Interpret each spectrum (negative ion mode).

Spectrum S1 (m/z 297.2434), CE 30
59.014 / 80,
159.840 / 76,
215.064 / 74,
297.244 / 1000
Ion formula C18H33O3-; adduct and structure open. The spectrum may be mixed. It comes off at 29.9 min.

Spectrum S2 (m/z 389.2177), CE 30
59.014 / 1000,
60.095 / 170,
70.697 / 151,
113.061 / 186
Ion formula C19H33O8-; adduct and structure open. (p = 0.96) The spectrum may be mixed. It comes off at 29.9 min.
Fragment ions: m/z 59.014 C2H3O2-; m/z 113.061 C6H9O2-

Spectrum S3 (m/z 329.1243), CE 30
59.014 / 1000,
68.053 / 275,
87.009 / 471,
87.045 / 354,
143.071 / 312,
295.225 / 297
Tentative composition C15H21O8-. This scan alone may not settle the call. (p = 0.88) The spectrum may be mixed. It comes off at 29.9 min.
Fragment ions: m/z 59.014 C2H3O2-; m/z 87.009 C3H3O3-; m/z 87.045 C4H7O2-; m/z 143.071 C7H11O3-

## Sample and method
Source: Caenorhabditis elegans
Acquired on: Thermo Orbitrap ID-X Tribrid
Preparation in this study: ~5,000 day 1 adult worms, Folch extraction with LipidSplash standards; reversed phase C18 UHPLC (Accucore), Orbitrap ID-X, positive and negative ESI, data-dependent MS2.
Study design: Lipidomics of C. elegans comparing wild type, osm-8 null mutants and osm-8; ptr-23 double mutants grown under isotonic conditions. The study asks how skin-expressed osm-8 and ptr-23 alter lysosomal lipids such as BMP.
Material: whole worms (day 1 adults)
Method: negative mode lipidomics, C18
Genotype: wild type
Medium: NGM plates with OP50, 51 mM NaCl
Time: day 1 adult
Project: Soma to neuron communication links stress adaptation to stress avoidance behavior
